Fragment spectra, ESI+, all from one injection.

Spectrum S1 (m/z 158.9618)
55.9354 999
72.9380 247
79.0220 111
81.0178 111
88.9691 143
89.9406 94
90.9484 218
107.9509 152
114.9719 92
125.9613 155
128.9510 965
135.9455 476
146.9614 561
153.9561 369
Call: Reads as inorganic or metal-containing ion. Retention time: 3.3 min.

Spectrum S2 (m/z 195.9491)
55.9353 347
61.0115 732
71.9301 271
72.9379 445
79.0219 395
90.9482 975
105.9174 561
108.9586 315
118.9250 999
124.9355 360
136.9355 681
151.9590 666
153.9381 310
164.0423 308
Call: Reads as inorganic or metal-containing ion. Retention time: 3.1 min.

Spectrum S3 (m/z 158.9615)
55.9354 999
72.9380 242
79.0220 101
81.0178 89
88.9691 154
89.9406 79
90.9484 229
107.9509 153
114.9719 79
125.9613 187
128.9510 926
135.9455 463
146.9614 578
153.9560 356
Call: Reads as inorganic or metal-containing ion. Retention time: 3.3 min.

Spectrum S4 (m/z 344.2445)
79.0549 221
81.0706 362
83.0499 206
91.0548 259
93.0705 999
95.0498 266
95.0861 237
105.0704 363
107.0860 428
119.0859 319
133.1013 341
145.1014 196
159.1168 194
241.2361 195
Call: Ion formula probably C18H34NO5+. Retention time: 3.4 min.
Annotated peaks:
  159.1168 C12H15+
  145.1014 C11H13+
  133.1013 C10H13+
  119.0859 C9H11+
  107.0860 C8H11+
  105.0704 C8H9+
  95.0861 C7H11+
  95.0498 C6H7O+
  93.0705 C7H9+
  91.0548 C7H7+
  83.0499 C5H7O+
  81.0706 C6H9+
  79.0549 C6H7+

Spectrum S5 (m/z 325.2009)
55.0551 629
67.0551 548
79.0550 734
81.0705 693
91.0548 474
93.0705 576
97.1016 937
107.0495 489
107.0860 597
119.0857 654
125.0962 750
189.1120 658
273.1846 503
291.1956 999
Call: Composition C18H29O5+; not identified further. Retention time: 3.4 min.
Annotated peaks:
  189.1120 C9H17O4+
  125.0962 C8H13O+
  119.0857 C9H11+
  107.0860 C8H11+
  107.0495 C7H7O+
  97.1016 C7H13+
  93.0705 C7H9+
  91.0548 C7H7+
  81.0705 C6H9+
  79.0550 C6H7+
  67.0551 C5H7+
  55.0551 C4H7+

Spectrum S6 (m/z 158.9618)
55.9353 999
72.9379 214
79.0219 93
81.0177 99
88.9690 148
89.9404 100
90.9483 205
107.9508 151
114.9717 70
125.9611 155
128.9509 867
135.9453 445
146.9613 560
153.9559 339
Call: Reads as inorganic or metal-containing ion. Retention time: 3.4 min.

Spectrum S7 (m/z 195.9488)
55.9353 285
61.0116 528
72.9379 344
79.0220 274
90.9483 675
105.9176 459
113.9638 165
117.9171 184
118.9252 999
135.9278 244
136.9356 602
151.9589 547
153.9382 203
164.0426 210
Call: Reads as inorganic or metal-containing ion. Retention time: 3.2 min.

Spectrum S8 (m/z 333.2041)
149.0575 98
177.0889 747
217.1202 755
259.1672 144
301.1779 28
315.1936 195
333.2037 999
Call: Ion formula probably C18H30NaO4+. This scan alone may not settle the call. Retention time: 3.1 min.
Annotated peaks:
  333.2037 precursor
  315.1936 C18H28NaO3+ (H2O lost)
  259.1672 C15H24NaO2+ (C3H6O2 lost)
  217.1202 C12H18NaO2+
  177.0889 C9H14NaO2+
  149.0575 C7H10NaO2+

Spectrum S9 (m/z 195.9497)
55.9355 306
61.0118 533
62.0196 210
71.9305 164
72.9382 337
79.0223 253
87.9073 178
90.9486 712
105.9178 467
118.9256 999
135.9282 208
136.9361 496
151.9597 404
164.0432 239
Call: Reads as inorganic or metal-containing ion. Retention time: 3.2 min.

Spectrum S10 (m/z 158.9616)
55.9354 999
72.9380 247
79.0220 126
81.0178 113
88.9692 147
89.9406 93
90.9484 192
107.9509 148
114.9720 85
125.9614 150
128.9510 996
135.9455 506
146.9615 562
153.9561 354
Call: Reads as inorganic or metal-containing ion. Retention time: 3.1 min.

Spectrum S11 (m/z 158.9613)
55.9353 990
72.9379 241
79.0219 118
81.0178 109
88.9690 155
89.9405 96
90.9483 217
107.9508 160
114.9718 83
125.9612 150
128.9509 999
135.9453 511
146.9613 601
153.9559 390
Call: Reads as inorganic or metal-containing ion. Retention time: 3.2 min.

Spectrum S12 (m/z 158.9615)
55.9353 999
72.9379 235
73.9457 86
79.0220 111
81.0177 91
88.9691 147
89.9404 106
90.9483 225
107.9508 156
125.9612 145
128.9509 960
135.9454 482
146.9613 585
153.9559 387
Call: Reads as inorganic or metal-containing ion. Retention time: 3.2 min.

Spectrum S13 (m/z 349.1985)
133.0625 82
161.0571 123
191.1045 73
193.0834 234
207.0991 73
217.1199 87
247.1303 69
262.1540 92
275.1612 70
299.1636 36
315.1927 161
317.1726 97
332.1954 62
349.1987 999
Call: C18H30NaO5+; most likely C18H30O5 as [M+Na]+. No structure assigned. This scan alone may not settle the call. Retention time: 3.4 min.
Annotated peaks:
  349.1987 precursor
  332.1954 C18H29NaO4+•
  317.1726 C17H26NaO4+ (CH4O lost)
  275.1612 C15H24NaO3+ (C3H6O2 lost)
  247.1303 C13H20NaO3+
  217.1199 C12H18NaO2+
  207.0991 C10H16NaO3+
  193.0834 C9H14NaO3+
  191.1045 C10H16NaO2+
  161.0571 C8H10NaO2+
  133.0625 C7H10NaO+

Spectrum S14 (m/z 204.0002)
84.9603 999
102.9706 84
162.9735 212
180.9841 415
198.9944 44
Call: Reads as inorganic or metal-containing ion. Retention time: 3.1 min.

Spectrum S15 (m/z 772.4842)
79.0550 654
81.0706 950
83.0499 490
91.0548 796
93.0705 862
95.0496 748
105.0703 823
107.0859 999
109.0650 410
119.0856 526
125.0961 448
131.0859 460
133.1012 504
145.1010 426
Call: C40H70NO13+; most likely C40H66O13 as [M+NH4]+. No structure assigned. Retention time: 3.2 min.
Ranked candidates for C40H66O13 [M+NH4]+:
  Laidlomycin propionate, CCC(=O)OCC1(O)OC(C2CC(C)C(C3(C)CCC(C4(C)CCC5(CC(O)C(C)C(C(C)C(OC(=O)CC)C(C)C(=O)O)O5)O4)O3)O2)C(C)CC1C, p=47%
  COC1CC(CC2CCC(C)C(C(C)C(=O)O)O2)OC2(OC(C)(C3CCC(C)(C4OC(C5OC(C)(O)C(C)C(O)C5C)CC4C(=O)O)O3)CC2C)C1C, p=5%
  Grisorixin G1, COC1CC(CC2CCC(C)C(C(C)C(=O)O)O2)OC2(OC(C)(C3CCC(C)(C4OC(C5OC(C)(O)C(C)CC5C(=O)O)CC4CO)O3)CC2C)C1C, p=5%
  COC1CC(CC2CCC(C)C(C(C)C(=O)O)O2)OC2(OC(C)(C3CCC(C)(C4OC(C5OC(C)(O)C(C)(O)CC5C(=O)O)CC4C)O3)CC2C)C1C, p=4%
  CCC(=O)OC1CC2(CCC(C)(C3CCC(C)(C4OC(C5OC(O)(CO)C(C)CC5C)CC4C)O3)O2)OC(C(C)C(OC(=O)CC)C(C)C(=O)O)C1C, p=3%
  something else, p=36%
Annotated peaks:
  145.1010 C11H13+
  133.1012 C10H13+
  131.0859 C10H11+
  125.0961 C8H13O+
  119.0856 C9H11+
  109.0650 C7H9O+
  107.0859 C8H11+
  105.0703 C8H9+
  95.0496 C6H7O+
  93.0705 C7H9+
  91.0548 C7H7+
  83.0499 C5H7O+
  81.0706 C6H9+
  79.0550 C6H7+

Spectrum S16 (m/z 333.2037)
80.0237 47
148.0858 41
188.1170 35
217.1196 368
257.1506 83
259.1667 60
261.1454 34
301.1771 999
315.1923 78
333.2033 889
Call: Ion formula probably C18H30NaO4+. Retention time: 3.2 min.
Annotated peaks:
  333.2033 precursor
  315.1923 C18H28NaO3+ (H2O lost)
  301.1771 C17H26NaO3+ (CH4O lost)
  259.1667 C15H24NaO2+ (C3H6O2 lost)
  257.1506 C15H22NaO2+ (C3H8O2 lost)
  217.1196 C12H18NaO2+

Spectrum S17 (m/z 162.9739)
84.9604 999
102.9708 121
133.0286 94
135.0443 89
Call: Reads as calcium adduct ion (CaC3H7O3S+). Retention time: 3.1 min.

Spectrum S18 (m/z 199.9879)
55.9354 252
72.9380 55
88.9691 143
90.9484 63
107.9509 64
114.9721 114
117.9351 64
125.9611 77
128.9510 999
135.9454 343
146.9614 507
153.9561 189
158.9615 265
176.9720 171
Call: Reads as inorganic or metal-containing ion. Retention time: 3.2 min.

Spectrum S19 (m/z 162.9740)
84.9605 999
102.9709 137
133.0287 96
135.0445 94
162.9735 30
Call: Reads as calcium adduct ion (CaC3H7O3S+). Retention time: 3.3 min.

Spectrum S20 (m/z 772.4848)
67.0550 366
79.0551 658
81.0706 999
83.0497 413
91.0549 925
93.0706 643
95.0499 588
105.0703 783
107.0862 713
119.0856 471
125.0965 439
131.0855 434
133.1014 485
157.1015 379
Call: C40H70NO13+; most likely C40H66O13 as [M+NH4]+. No structure assigned. Retention time: 3.3 min.
Ranked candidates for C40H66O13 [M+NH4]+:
  Laidlomycin propionate, CCC(=O)OCC1(O)OC(C2CC(C)C(C3(C)CCC(C4(C)CCC5(CC(O)C(C)C(C(C)C(OC(=O)CC)C(C)C(=O)O)O5)O4)O3)O2)C(C)CC1C, p=47%
  COC1CC(CC2CCC(C)C(C(C)C(=O)O)O2)OC2(OC(C)(C3CCC(C)(C4OC(C5OC(C)(O)C(C)C(O)C5C)CC4C(=O)O)O3)CC2C)C1C, p=5%
  Grisorixin G1, COC1CC(CC2CCC(C)C(C(C)C(=O)O)O2)OC2(OC(C)(C3CCC(C)(C4OC(C5OC(C)(O)C(C)CC5C(=O)O)CC4CO)O3)CC2C)C1C, p=5%
  COC1CC(CC2CCC(C)C(C(C)C(=O)O)O2)OC2(OC(C)(C3CCC(C)(C4OC(C5OC(C)(O)C(C)(O)CC5C(=O)O)CC4C)O3)CC2C)C1C, p=4%
  CCC(=O)OC1CC2(CCC(C)(C3CCC(C)(C4OC(C5OC(O)(CO)C(C)CC5C)CC4C)O3)O2)OC(C(C)C(OC(=O)CC)C(C)C(=O)O)C1C, p=3%
  something else, p=36%
Annotated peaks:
  157.1015 C12H13+
  133.1014 C10H13+
  131.0855 C10H11+
  125.0965 C8H13O+
  119.0856 C9H11+
  107.0862 C8H11+
  105.0703 C8H9+
  95.0499 C6H7O+
  93.0706 C7H9+
  91.0549 C7H7+
  83.0497 C5H7O+
  81.0706 C6H9+
  79.0551 C6H7+
  67.0550 C5H7+

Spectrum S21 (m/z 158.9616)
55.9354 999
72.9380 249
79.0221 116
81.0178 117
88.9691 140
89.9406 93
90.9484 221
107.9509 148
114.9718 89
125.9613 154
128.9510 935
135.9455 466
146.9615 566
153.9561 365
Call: Reads as inorganic or metal-containing ion. Retention time: 3.2 min.

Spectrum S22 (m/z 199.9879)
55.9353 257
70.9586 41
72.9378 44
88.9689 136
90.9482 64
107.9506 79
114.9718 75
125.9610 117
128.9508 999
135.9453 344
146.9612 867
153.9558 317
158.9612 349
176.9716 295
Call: Reads as inorganic or metal-containing ion. Retention time: 3.1 min.

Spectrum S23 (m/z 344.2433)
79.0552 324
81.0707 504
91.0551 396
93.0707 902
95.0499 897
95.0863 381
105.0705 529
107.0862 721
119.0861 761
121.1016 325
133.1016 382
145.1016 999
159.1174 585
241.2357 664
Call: Ion formula probably C18H34NO5+. Retention time: 3.4 min.
Annotated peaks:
  159.1174 C12H15+
  145.1016 C11H13+
  133.1016 C10H13+
  121.1016 C9H13+
  119.0861 C9H11+
  107.0862 C8H11+
  105.0705 C8H9+
  95.0863 C7H11+
  95.0499 C6H7O+
  93.0707 C7H9+
  91.0551 C7H7+
  81.0707 C6H9+
  79.0552 C6H7+

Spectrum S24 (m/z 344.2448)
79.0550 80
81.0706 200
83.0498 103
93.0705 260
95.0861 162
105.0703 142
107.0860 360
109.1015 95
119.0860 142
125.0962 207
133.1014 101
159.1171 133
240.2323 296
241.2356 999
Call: Composition C18H34NO5+; not identified further. Retention time: 3.3 min.
Annotated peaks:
  240.2323 C15H30NO+
  159.1171 C12H15+
  133.1014 C10H13+
  125.0962 C8H13O+
  119.0860 C9H11+
  109.1015 C8H13+
  107.0860 C8H11+
  105.0703 C8H9+
  95.0861 C7H11+
  93.0705 C7H9+
  83.0498 C5H7O+
  81.0706 C6H9+
  79.0550 C6H7+

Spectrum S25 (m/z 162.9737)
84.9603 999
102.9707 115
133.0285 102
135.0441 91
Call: Reads as calcium adduct ion (CaC3H7O3S+). Retention time: 3.2 min.

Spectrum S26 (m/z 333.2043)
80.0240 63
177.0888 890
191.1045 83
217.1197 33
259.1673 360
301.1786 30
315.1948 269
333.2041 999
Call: Ion formula probably C18H30NaO4+. This scan alone may not settle the call. Retention time: 3.3 min.
Annotated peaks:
  333.2041 precursor
  315.1948 C18H28NaO3+ (H2O lost)
  259.1673 C15H24NaO2+ (C3H6O2 lost)
  191.1045 C10H16NaO2+
  177.0888 C9H14NaO2+

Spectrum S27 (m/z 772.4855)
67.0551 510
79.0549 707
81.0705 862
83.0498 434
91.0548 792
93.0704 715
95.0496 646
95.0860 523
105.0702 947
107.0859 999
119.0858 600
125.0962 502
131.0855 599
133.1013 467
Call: C40H70NO13+; most likely C40H66O13 as [M+NH4]+. No structure assigned. Retention time: 3.2 min.
Ranked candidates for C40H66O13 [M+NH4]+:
  Laidlomycin propionate, CCC(=O)OCC1(O)OC(C2CC(C)C(C3(C)CCC(C4(C)CCC5(CC(O)C(C)C(C(C)C(OC(=O)CC)C(C)C(=O)O)O5)O4)O3)O2)C(C)CC1C, p=47%
  COC1CC(CC2CCC(C)C(C(C)C(=O)O)O2)OC2(OC(C)(C3CCC(C)(C4OC(C5OC(C)(O)C(C)C(O)C5C)CC4C(=O)O)O3)CC2C)C1C, p=5%
  Grisorixin G1, COC1CC(CC2CCC(C)C(C(C)C(=O)O)O2)OC2(OC(C)(C3CCC(C)(C4OC(C5OC(C)(O)C(C)CC5C(=O)O)CC4CO)O3)CC2C)C1C, p=5%
  COC1CC(CC2CCC(C)C(C(C)C(=O)O)O2)OC2(OC(C)(C3CCC(C)(C4OC(C5OC(C)(O)C(C)(O)CC5C(=O)O)CC4C)O3)CC2C)C1C, p=4%
  CCC(=O)OC1CC2(CCC(C)(C3CCC(C)(C4OC(C5OC(O)(CO)C(C)CC5C)CC4C)O3)O2)OC(C(C)C(OC(=O)CC)C(C)C(=O)O)C1C, p=3%
  something else, p=36%
Annotated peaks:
  133.1013 C10H13+
  131.0855 C10H11+
  125.0962 C8H13O+
  119.0858 C9H11+
  107.0859 C8H11+
  105.0702 C8H9+
  95.0860 C7H11+
  95.0496 C6H7O+
  93.0704 C7H9+
  91.0548 C7H7+
  83.0498 C5H7O+
  81.0705 C6H9+
  79.0549 C6H7+
  67.0551 C5H7+

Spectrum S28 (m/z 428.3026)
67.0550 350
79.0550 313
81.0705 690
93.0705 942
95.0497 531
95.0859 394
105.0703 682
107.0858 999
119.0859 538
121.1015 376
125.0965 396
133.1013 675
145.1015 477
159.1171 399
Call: Ion formula probably C23H42NO6+. This ion alone may not settle the call. Retention time: 3.4 min.
Annotated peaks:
  159.1171 C12H15+
  145.1015 C11H13+
  133.1013 C10H13+
  125.0965 C8H13O+
  121.1015 C9H13+
  119.0859 C9H11+
  107.0858 C8H11+
  105.0703 C8H9+
  95.0859 C7H11+
  95.0497 C6H7O+
  93.0705 C7H9+
  81.0705 C6H9+
  79.0550 C6H7+
  67.0550 C5H7+

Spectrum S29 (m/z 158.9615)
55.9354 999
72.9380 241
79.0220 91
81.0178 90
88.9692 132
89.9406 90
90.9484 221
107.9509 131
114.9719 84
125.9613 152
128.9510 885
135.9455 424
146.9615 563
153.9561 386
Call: Reads as inorganic or metal-containing ion. Retention time: 3.4 min.

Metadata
Organism: Acalypha siamensis
Mass spectrometer: Q Exactive
Extract: ethyl acetate (100%)
Material: leaves
Method: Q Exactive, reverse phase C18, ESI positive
Data set: sdiv ecometabolomics toydataset
